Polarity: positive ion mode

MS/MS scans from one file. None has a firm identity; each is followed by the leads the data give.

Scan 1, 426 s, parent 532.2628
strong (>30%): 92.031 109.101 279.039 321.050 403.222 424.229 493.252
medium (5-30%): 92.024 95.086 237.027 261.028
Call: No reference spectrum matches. No confident formula. By mass alone: 109.101 C8H13+, 95.086 C7H11+, 92.024 C4H2N3+.

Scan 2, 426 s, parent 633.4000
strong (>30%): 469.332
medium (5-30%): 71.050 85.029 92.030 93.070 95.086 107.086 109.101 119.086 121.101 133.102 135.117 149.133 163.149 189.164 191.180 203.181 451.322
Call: Ion C36H57O9+, likely [M+H]+ of C36H56O9; structure open.
Peak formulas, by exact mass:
- 469.332 = C30H45O4+
- 451.322 = C30H43O3+
- 191.180 = C14H23+
- 189.164 = C14H21+
- 163.149 = C12H19+
- 149.133 = C11H17+
- 135.117 = C10H15+
- 133.102 = C10H13+
- 121.101 = C9H13+
- 119.086 = C9H11+
- 109.101 = C8H13+
- 107.086 = C8H11+
- 95.086 = C7H11+
- 93.070 = C7H9+
- 85.029 = C4H5O2+
- 71.050 = C4H7O+
Structure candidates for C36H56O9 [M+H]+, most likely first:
- CC1CCC2(C(=O)O)CCC3(C(=O)O)C(=CCC4C5(C)CCC(OC6OC(C)C(O)C(O)C6O)C(C)(C)C5CCC43C)C2C1C 15%
- Calenduloside E, CC1(C)CCC2(C(=O)O)CCC3(C)C(=CCC4C5(C)CCC(OC6OC(C(=O)O)C(O)C(O)C6O)C(C)(C)C5CCC43C)C2C1 6%
- other 79%

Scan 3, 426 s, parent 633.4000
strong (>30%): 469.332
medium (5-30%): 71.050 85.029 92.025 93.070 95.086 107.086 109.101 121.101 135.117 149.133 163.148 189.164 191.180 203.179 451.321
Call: Ion C36H57O9+, likely [M+H]+ of C36H56O9; structure open.
Peak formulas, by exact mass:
- 469.332 = C30H45O4+
- 451.321 = C30H43O3+
- 203.179 = C15H23+
- 191.180 = C14H23+
- 189.164 = C14H21+
- 163.148 = C12H19+
- 149.133 = C11H17+
- 135.117 = C10H15+
- 121.101 = C9H13+
- 109.101 = C8H13+
- 107.086 = C8H11+
- 95.086 = C7H11+
- 93.070 = C7H9+
- 85.029 = C4H5O2+
- 71.050 = C4H7O+
Structure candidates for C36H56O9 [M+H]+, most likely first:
- CC1CCC2(C(=O)O)CCC3(C(=O)O)C(=CCC4C5(C)CCC(OC6OC(C)C(O)C(O)C6O)C(C)(C)C5CCC43C)C2C1C 15%
- Calenduloside E, CC1(C)CCC2(C(=O)O)CCC3(C)C(=CCC4C5(C)CCC(OC6OC(C(=O)O)C(O)C(O)C6O)C(C)(C)C5CCC43C)C2C1 6%
- other 79%

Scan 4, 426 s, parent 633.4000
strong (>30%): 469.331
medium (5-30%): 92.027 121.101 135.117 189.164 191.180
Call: Ion formula probably C36H57O9+. Likely class: Prenol lipids.
Peak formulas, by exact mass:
- 469.331 = C30H45O4+
- 191.180 = C14H23+
- 189.164 = C14H21+
- 135.117 = C10H15+
- 121.101 = C9H13+

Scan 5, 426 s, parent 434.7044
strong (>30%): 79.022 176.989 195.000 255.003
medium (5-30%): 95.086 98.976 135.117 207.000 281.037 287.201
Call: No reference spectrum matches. No confident formula. By mass alone: 135.117 C10H15+, 95.086 C7H11+.

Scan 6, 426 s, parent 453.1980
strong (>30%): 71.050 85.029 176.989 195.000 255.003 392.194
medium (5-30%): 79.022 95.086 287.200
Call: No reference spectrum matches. No confident formula. By mass alone: 95.086 C7H11+, 85.029 C4H5O2+, 71.050 C4H7O+.

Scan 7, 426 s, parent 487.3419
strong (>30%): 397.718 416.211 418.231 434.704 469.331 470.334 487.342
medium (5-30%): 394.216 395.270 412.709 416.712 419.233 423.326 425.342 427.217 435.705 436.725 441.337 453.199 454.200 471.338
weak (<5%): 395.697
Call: Ion formula C30H47O5+; adduct and structure open. Some main peaks are unassigned, so the spectrum may be mixed.

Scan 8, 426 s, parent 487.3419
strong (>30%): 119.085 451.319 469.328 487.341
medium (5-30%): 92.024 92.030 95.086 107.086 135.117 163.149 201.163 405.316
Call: Ion C30H47O5+, likely [M+H]+ of C30H46O5; structure open.

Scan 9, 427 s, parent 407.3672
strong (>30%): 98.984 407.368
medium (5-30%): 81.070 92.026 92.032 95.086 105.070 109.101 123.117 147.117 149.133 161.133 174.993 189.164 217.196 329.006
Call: Ion formula C30H47+; adduct and structure open. A better scan would help confirm this.

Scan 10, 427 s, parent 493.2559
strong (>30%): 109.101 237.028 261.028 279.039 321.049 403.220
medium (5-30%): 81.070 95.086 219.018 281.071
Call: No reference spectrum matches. No confident formula. By mass alone: 109.101 C8H13+, 95.086 C7H11+, 81.070 C6H9+.

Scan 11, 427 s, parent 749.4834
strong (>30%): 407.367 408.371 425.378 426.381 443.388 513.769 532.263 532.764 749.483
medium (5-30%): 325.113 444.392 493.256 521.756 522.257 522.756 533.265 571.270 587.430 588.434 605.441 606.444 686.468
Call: Ion formula probably C42H69O11+.
Peak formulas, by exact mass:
- 749.483 = C42H69O11+ precursor
- 605.441 = C36H61O7+
- 587.430 = C36H59O6+
- 443.388 = C30H51O2+
- 425.378 = C30H49O+
- 407.367 = C30H47+
- 325.113 = C12H21O10+

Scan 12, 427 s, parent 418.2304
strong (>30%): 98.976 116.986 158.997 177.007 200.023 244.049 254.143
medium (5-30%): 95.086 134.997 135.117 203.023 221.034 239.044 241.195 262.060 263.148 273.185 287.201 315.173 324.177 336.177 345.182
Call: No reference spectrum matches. No confident formula. By mass alone: 135.117 C10H15+, 95.086 C7H11+.

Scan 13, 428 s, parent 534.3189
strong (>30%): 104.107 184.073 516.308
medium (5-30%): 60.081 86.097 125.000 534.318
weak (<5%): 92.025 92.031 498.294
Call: Probably PC 18:2, C26H48NO8P, as [M+H]+.
Peak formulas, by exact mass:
- 534.318 = C26H49NO8P+ precursor
- 516.308 = C26H47NO7P+ (H2O lost)
- 184.073 = C5H15NO4P+
- 125.000 = C2H6O4P+
- 104.107 = C5H14NO+
- 86.097 = C5H12N+
- 60.081 = C3H10N+

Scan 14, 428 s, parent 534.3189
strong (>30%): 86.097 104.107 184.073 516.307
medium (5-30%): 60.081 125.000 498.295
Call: Probably PC 18:2, C26H48NO8P, as [M+H]+.
Peak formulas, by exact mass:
- 516.307 = C26H47NO7P+ (H2O lost)
- 184.073 = C5H15NO4P+
- 125.000 = C2H6O4P+
- 104.107 = C5H14NO+
- 86.097 = C5H12N+
- 60.081 = C3H10N+

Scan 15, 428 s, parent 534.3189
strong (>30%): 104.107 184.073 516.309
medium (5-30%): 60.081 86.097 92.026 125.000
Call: Probably PC 18:2, C26H48NO8P, as [M+H]+.
Peak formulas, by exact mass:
- 516.309 = C26H47NO7P+ (H2O lost)
- 184.073 = C5H15NO4P+
- 125.000 = C2H6O4P+
- 104.107 = C5H14NO+
- 86.097 = C5H12N+
- 60.081 = C3H10N+

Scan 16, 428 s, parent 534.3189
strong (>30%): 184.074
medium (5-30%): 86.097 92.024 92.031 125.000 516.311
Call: Tentatively the lipid PC 18:2 (C26H48NO8P, [M+H]+).
Peak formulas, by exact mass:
- 184.074 = C5H15NO4P+
- 125.000 = C2H6O4P+
- 86.097 = C5H12N+

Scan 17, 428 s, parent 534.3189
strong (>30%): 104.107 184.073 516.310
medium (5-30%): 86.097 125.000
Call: Probably PC 18:2, C26H48NO8P, as [M+H]+.
Peak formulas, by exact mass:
- 516.310 = C26H47NO7P+ (H2O lost)
- 184.073 = C5H15NO4P+
- 125.000 = C2H6O4P+
- 104.107 = C5H14NO+
- 86.097 = C5H12N+

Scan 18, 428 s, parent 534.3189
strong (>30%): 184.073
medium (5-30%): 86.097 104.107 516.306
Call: Probably PC 18:2, C26H48NO8P, as [M+H]+.
Peak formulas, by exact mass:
- 184.073 = C5H15NO4P+
- 104.107 = C5H14NO+
- 86.097 = C5H12N+

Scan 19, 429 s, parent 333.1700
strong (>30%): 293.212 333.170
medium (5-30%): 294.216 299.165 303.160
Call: Ion formula probably C19H25O5+. A better scan would help confirm this.

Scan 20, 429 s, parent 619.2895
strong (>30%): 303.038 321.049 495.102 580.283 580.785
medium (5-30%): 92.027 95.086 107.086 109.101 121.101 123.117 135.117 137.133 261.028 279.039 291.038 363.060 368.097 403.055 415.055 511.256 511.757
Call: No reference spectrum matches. No confident formula. By mass alone: 135.117 C10H15+, 123.117 C9H15+, 121.101 C9H13+, 109.101 C8H13+, 107.086 C8H11+, 95.086 C7H11+.

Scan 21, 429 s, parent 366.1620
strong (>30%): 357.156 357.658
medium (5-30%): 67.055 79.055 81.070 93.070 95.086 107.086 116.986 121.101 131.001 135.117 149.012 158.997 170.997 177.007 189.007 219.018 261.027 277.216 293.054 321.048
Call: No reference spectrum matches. No confident formula. By mass alone: 135.117 C10H15+, 121.101 C9H13+, 107.086 C8H11+, 95.086 C7H11+, 93.070 C7H9+, 81.070 C6H9+, 79.055 C6H7+, 67.055 C5H7+.

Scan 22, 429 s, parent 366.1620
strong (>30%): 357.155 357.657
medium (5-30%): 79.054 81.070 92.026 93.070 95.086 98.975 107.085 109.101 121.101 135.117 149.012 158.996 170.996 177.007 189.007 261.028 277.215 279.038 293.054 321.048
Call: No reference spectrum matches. No confident formula. By mass alone: 135.117 C10H15+, 121.101 C9H13+, 109.101 C8H13+, 107.085 C8H11+, 95.086 C7H11+, 93.070 C7H9+, 81.070 C6H9+, 79.054 C6H7+.
